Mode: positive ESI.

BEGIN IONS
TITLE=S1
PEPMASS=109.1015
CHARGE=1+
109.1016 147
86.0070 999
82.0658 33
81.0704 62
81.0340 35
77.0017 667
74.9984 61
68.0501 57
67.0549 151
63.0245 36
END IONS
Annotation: Ion formula probably C8H13+. May be an in-source fragment. Much of the strong signal is not assigned to this ion. Elutes at 24.9 min.

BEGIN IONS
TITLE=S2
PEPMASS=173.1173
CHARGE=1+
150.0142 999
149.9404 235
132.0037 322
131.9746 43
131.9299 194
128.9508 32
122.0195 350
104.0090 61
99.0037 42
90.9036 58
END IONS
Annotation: Ion formula probably C9H17O3+. Another ion of the same compound would help confirm this. Much of the strong signal is not assigned to this ion. Elutes at 24.9 min.

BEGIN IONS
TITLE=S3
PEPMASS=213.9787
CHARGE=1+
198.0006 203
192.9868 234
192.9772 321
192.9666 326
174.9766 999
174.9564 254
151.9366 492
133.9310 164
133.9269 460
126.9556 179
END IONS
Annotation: Likely inorganic or metal-containing ion. Confidence 0.65. Elutes at 24.4 min.

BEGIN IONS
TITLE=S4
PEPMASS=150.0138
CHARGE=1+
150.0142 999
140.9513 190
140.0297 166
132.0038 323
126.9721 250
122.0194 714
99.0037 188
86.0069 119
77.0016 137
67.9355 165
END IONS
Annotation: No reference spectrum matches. Formula: undetermined. Losses from the precursor: H2O to 132.0038, CO to 122.0194. Elutes at 23.8 min.

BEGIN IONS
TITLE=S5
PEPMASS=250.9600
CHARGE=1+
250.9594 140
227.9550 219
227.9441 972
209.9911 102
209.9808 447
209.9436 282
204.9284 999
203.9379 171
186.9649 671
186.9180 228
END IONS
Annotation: Likely inorganic or metal-containing ion. Confidence 0.80. Elutes at 23.8 min.

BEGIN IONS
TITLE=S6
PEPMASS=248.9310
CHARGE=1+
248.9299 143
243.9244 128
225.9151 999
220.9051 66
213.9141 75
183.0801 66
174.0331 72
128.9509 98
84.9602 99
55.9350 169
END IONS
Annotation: Likely inorganic or metal-containing ion. Confidence 0.80. Elutes at 24.8 min.

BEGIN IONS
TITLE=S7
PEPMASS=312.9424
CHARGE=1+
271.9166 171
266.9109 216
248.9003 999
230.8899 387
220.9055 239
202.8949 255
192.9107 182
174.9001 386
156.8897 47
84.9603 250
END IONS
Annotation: Likely inorganic or metal-containing ion. Confidence 0.80. Elutes at 23.7 min.

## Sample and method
MS platform: Q Exactive
Run type: blank
Method: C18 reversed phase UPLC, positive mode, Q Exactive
Data set: Massive Cotton pos gutcontent faeces
